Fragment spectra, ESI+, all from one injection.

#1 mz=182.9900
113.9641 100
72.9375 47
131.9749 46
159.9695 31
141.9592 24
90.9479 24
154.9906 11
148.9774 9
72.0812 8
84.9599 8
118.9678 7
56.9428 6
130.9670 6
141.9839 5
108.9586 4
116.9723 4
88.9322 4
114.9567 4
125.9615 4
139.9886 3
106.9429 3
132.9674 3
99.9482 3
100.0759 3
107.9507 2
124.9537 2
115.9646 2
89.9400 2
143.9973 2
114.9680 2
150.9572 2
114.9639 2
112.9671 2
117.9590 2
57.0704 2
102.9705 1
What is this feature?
Likely inorganic or metal-containing ion. Eluted at 4.1 min.

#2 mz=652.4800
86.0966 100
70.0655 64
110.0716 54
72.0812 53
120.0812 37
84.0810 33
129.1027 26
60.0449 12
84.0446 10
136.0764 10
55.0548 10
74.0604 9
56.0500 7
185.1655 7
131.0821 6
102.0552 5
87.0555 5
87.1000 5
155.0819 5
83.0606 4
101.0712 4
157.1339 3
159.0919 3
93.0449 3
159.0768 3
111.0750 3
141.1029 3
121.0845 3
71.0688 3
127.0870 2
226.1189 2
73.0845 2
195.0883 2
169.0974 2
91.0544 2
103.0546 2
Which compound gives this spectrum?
Low-mass fragments fit 136.0764 C8H10NO+, 131.0821 C5H11N2O2+, 129.1027 C6H13N2O+, 120.0812 C8H10N+, 110.0716 C5H8N3+, 102.0552 C4H8NO2+, 87.0555 C3H7N2O+, 86.0966 C5H12N+, 84.0810 C5H10N+, 84.0446 C4H6NO+, 74.0604 C3H8NO+, 72.0812 C4H10N+, 70.0655 C4H8N+, 60.0449 C2H6NO+, 56.0500 C3H6N+, 55.0548 C4H7+. Often a marker: 120.0812 (phenylalanine immonium), 110.0716 (histidine immonium), 86.0966 (leucine or isoleucine immonium); isomers are possible. Tentative formulas, best first: C38H62N5O4+ (97% of fragment height). Eluted at 4.2 min.

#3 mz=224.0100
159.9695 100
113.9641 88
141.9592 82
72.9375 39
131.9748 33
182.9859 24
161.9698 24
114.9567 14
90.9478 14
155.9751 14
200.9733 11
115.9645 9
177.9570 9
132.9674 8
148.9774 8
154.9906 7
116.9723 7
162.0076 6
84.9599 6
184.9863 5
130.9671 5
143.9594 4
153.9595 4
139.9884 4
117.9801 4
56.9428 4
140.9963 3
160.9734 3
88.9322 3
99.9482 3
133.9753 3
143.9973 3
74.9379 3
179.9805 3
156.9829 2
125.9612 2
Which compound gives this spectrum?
Likely inorganic or metal-containing ion. Eluted at 4.2 min.

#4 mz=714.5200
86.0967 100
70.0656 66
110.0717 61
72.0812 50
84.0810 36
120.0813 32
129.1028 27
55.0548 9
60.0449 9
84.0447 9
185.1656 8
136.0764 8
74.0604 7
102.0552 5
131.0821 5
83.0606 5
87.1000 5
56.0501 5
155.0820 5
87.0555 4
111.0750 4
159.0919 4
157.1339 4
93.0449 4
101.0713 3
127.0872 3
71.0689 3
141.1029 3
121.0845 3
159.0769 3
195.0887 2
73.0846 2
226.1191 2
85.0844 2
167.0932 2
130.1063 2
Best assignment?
Low-mass fragments fit 136.0764 C8H10NO+, 131.0821 C5H11N2O2+, 129.1028 C6H13N2O+, 120.0813 C8H10N+, 110.0717 C5H8N3+, 102.0552 C4H8NO2+, 86.0967 C5H12N+, 84.0810 C5H10N+, 84.0447 C4H6NO+, 83.0606 C4H7N2+, 74.0604 C3H8NO+, 72.0812 C4H10N+, 70.0656 C4H8N+, 60.0449 C2H6NO+, 55.0548 C4H7+. Often a marker: 120.0813 (phenylalanine immonium), 110.0717 (histidine immonium), 86.0967 (leucine or isoleucine immonium); isomers are possible. Eluted at 4.2 min.

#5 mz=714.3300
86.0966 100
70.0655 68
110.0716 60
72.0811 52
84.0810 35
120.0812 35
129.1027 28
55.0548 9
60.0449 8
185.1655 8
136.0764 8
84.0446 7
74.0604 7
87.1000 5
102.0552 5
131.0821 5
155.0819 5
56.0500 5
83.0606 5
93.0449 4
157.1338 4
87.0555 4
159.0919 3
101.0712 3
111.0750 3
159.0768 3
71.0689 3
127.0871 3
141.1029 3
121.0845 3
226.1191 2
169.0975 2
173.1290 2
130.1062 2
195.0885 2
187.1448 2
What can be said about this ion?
Low-mass fragments fit 155.0819 C7H11N2O2+, 136.0764 C8H10NO+, 131.0821 C5H11N2O2+, 129.1027 C6H13N2O+, 120.0812 C8H10N+, 110.0716 C5H8N3+, 102.0552 C4H8NO2+, 86.0966 C5H12N+, 84.0810 C5H10N+, 84.0446 C4H6NO+, 74.0604 C3H8NO+, 72.0811 C4H10N+, 70.0655 C4H8N+, 60.0449 C2H6NO+, 56.0500 C3H6N+, 55.0548 C4H7+. Often a marker: 120.0812 (phenylalanine immonium), 110.0716 (histidine immonium), 86.0966 (leucine or isoleucine immonium); isomers are possible. Tentative formulas, best first: C29H52N3O17+ (97% of fragment height). Eluted at 4.2 min.

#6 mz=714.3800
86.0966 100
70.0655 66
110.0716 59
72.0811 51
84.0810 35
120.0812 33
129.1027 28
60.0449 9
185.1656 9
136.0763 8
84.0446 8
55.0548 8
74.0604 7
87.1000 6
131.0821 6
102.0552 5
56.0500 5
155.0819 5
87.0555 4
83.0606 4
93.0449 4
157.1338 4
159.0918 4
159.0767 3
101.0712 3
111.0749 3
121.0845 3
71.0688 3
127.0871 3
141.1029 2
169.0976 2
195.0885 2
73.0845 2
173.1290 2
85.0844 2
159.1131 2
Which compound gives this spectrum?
Low-mass fragments fit 136.0763 C8H10NO+, 131.0821 C5H11N2O2+, 129.1027 C6H13N2O+, 120.0812 C8H10N+, 110.0716 C5H8N3+, 102.0552 C4H8NO2+, 86.0966 C5H12N+, 84.0810 C5H10N+, 84.0446 C4H6NO+, 74.0604 C3H8NO+, 72.0811 C4H10N+, 70.0655 C4H8N+, 60.0449 C2H6NO+, 56.0500 C3H6N+, 55.0548 C4H7+. Often a marker: 120.0812 (phenylalanine immonium), 110.0716 (histidine immonium), 86.0966 (leucine or isoleucine immonium); isomers are possible. Eluted at 4.2 min.

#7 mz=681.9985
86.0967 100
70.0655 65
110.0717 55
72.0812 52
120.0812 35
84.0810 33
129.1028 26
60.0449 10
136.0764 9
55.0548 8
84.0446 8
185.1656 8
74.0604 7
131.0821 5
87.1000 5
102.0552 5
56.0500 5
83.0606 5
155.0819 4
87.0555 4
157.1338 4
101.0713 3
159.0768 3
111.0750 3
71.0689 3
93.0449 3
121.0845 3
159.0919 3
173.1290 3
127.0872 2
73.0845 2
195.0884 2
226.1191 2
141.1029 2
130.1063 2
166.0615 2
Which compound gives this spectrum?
Low-mass fragments fit 136.0764 C8H10NO+, 131.0821 C5H11N2O2+, 129.1028 C6H13N2O+, 120.0812 C8H10N+, 110.0717 C5H8N3+, 102.0552 C4H8NO2+, 86.0967 C5H12N+, 84.0810 C5H10N+, 84.0446 C4H6NO+, 74.0604 C3H8NO+, 72.0812 C4H10N+, 70.0655 C4H8N+, 60.0449 C2H6NO+, 55.0548 C4H7+. Often a marker: 120.0812 (phenylalanine immonium), 110.0717 (histidine immonium), 86.0967 (leucine or isoleucine immonium); isomers are possible. Eluted at 4.2 min.

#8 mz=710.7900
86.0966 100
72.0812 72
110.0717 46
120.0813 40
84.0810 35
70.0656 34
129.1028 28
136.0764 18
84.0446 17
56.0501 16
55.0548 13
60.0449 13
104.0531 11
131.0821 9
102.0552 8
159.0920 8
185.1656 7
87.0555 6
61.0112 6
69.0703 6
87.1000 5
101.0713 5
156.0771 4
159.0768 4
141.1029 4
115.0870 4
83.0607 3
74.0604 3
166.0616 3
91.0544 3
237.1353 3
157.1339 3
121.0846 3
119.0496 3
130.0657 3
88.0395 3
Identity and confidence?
Low-mass fragments fit 159.0920 C10H11N2+, 136.0764 C8H10NO+, 131.0821 C5H11N2O2+, 129.1028 C6H13N2O+, 120.0813 C8H10N+, 110.0717 C5H8N3+, 102.0552 C4H8NO2+, 87.0555 C3H7N2O+, 86.0966 C5H12N+, 84.0810 C5H10N+, 84.0446 C4H6NO+, 72.0812 C4H10N+, 70.0656 C4H8N+, 69.0703 C5H9+, 60.0449 C2H6NO+, 56.0501 C3H6N+, 55.0548 C4H7+. Often a marker: 136.0764 (tyrosine immonium), 120.0813 (phenylalanine immonium), 110.0717 (histidine immonium); isomers are possible. Eluted at 4.3 min.

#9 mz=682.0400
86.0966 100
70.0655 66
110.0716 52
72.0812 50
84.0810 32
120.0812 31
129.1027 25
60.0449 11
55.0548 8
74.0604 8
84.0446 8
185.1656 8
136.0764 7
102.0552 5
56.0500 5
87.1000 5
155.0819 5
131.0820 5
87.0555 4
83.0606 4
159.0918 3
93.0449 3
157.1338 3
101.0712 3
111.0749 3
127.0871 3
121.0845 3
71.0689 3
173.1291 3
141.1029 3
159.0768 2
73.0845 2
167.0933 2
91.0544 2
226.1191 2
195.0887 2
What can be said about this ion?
Low-mass fragments fit 136.0764 C8H10NO+, 129.1027 C6H13N2O+, 120.0812 C8H10N+, 110.0716 C5H8N3+, 102.0552 C4H8NO2+, 86.0966 C5H12N+, 84.0810 C5H10N+, 84.0446 C4H6NO+, 74.0604 C3H8NO+, 72.0812 C4H10N+, 70.0655 C4H8N+, 60.0449 C2H6NO+, 55.0548 C4H7+. Often a marker: 120.0812 (phenylalanine immonium), 110.0716 (histidine immonium), 86.0966 (leucine or isoleucine immonium); isomers are possible. Eluted at 4.3 min.

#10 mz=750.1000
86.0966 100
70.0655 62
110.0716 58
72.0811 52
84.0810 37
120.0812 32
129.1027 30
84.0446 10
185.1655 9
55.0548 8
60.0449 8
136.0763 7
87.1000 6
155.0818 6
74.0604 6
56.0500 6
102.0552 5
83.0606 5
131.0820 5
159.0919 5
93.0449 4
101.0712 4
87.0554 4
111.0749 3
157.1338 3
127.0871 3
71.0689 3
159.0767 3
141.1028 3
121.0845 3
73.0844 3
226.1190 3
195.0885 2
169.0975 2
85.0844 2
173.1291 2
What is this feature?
Low-mass fragments fit 155.0818 C7H11N2O2+, 136.0763 C8H10NO+, 129.1027 C6H13N2O+, 120.0812 C8H10N+, 110.0716 C5H8N3+, 102.0552 C4H8NO2+, 86.0966 C5H12N+, 84.0810 C5H10N+, 84.0446 C4H6NO+, 74.0604 C3H8NO+, 72.0811 C4H10N+, 70.0655 C4H8N+, 60.0449 C2H6NO+, 56.0500 C3H6N+, 55.0548 C4H7+. Often a marker: 120.0812 (phenylalanine immonium), 110.0716 (histidine immonium), 86.0966 (leucine or isoleucine immonium); isomers are possible. Eluted at 4.3 min.

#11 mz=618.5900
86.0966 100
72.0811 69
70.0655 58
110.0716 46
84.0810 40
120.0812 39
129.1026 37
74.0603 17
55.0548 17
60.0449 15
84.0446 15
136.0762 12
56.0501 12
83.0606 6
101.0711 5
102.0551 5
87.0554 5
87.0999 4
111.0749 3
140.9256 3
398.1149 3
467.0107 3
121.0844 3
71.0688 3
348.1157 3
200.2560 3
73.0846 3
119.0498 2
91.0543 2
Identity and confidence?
Low-mass fragments fit 136.0762 C8H10NO+, 129.1026 C6H13N2O+, 120.0812 C8H10N+, 110.0716 C5H8N3+, 102.0551 C4H8NO2+, 101.0711 C4H9N2O+, 86.0966 C5H12N+, 84.0810 C5H10N+, 84.0446 C4H6NO+, 83.0606 C4H7N2+, 74.0603 C3H8NO+, 72.0811 C4H10N+, 70.0655 C4H8N+, 60.0449 C2H6NO+, 56.0501 C3H6N+, 55.0548 C4H7+. Often a marker: 120.0812 (phenylalanine immonium), 110.0716 (histidine immonium), 86.0966 (leucine or isoleucine immonium); isomers are possible. Eluted at 4.3 min.

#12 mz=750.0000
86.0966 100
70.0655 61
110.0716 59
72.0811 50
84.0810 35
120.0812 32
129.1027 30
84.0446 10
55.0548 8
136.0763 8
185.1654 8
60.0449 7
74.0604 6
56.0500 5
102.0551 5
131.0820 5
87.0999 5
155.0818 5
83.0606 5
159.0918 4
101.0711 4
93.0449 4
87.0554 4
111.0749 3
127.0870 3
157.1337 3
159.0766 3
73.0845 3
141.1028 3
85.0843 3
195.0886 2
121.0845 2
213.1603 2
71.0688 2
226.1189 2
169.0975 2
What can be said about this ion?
Low-mass fragments fit 155.0818 C7H11N2O2+, 136.0763 C8H10NO+, 131.0820 C5H11N2O2+, 129.1027 C6H13N2O+, 120.0812 C8H10N+, 110.0716 C5H8N3+, 102.0551 C4H8NO2+, 86.0966 C5H12N+, 84.0810 C5H10N+, 84.0446 C4H6NO+, 74.0604 C3H8NO+, 72.0811 C4H10N+, 70.0655 C4H8N+, 60.0449 C2H6NO+, 56.0500 C3H6N+, 55.0548 C4H7+. Often a marker: 120.0812 (phenylalanine immonium), 110.0716 (histidine immonium), 86.0966 (leucine or isoleucine immonium); isomers are possible. Eluted at 4.4 min.

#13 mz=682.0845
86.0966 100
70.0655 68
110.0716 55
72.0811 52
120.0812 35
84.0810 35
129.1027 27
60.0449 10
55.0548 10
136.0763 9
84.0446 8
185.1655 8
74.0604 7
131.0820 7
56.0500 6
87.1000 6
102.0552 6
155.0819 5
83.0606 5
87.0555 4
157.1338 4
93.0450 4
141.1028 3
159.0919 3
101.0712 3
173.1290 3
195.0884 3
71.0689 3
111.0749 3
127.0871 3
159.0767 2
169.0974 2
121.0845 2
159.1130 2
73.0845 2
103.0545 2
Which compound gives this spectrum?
Low-mass fragments fit 136.0763 C8H10NO+, 131.0820 C5H11N2O2+, 129.1027 C6H13N2O+, 120.0812 C8H10N+, 110.0716 C5H8N3+, 102.0552 C4H8NO2+, 86.0966 C5H12N+, 84.0810 C5H10N+, 84.0446 C4H6NO+, 74.0604 C3H8NO+, 72.0811 C4H10N+, 70.0655 C4H8N+, 60.0449 C2H6NO+, 56.0500 C3H6N+, 55.0548 C4H7+. Often a marker: 120.0812 (phenylalanine immonium), 110.0716 (histidine immonium), 86.0966 (leucine or isoleucine immonium); isomers are possible. Eluted at 4.4 min.

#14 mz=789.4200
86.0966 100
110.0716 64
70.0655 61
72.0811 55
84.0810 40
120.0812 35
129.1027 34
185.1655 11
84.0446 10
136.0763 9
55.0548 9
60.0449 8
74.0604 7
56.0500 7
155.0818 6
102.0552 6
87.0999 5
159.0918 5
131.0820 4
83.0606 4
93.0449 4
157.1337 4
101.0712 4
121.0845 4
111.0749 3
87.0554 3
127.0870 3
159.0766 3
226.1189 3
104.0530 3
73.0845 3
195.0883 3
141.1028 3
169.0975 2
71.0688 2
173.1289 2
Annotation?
Low-mass fragments fit 155.0818 C7H11N2O2+, 136.0763 C8H10NO+, 129.1027 C6H13N2O+, 120.0812 C8H10N+, 110.0716 C5H8N3+, 102.0552 C4H8NO2+, 86.0966 C5H12N+, 84.0810 C5H10N+, 84.0446 C4H6NO+, 74.0604 C3H8NO+, 72.0811 C4H10N+, 70.0655 C4H8N+, 60.0449 C2H6NO+, 56.0500 C3H6N+, 55.0548 C4H7+. Often a marker: 120.0812 (phenylalanine immonium), 110.0716 (histidine immonium), 84.0810 (lysine or pipecolate immonium); isomers are possible. Eluted at 4.4 min.

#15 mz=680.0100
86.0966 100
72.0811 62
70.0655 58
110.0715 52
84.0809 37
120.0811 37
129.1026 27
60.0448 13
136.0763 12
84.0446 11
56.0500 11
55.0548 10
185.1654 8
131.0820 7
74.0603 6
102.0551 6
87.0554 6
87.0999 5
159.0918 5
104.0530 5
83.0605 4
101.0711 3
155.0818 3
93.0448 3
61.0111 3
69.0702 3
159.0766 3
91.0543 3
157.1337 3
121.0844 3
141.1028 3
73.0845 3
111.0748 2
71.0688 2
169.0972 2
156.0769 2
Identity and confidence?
Low-mass fragments fit 159.0918 C10H11N2+, 136.0763 C8H10NO+, 131.0820 C5H11N2O2+, 129.1026 C6H13N2O+, 120.0811 C8H10N+, 110.0715 C5H8N3+, 102.0551 C4H8NO2+, 87.0554 C3H7N2O+, 86.0966 C5H12N+, 84.0809 C5H10N+, 84.0446 C4H6NO+, 74.0603 C3H8NO+, 72.0811 C4H10N+, 70.0655 C4H8N+, 60.0448 C2H6NO+, 56.0500 C3H6N+, 55.0548 C4H7+. Often a marker: 120.0811 (phenylalanine immonium), 110.0715 (histidine immonium), 86.0966 (leucine or isoleucine immonium); isomers are possible. Eluted at 4.4 min.

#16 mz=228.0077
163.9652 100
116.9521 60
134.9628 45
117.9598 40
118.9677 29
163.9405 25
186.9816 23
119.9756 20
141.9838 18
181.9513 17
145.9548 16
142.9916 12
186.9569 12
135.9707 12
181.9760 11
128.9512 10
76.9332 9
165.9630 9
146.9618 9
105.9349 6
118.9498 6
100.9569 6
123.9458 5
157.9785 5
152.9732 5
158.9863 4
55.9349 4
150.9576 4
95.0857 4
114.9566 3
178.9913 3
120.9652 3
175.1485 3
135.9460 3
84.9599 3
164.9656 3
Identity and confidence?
Likely inorganic or metal-containing ion. Eluted at 4.5 min.

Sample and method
Organism or sample type: Mus musculus
MS platform: Q Exactive
Study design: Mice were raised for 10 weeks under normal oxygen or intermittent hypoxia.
Material: pulmonary artery
Title: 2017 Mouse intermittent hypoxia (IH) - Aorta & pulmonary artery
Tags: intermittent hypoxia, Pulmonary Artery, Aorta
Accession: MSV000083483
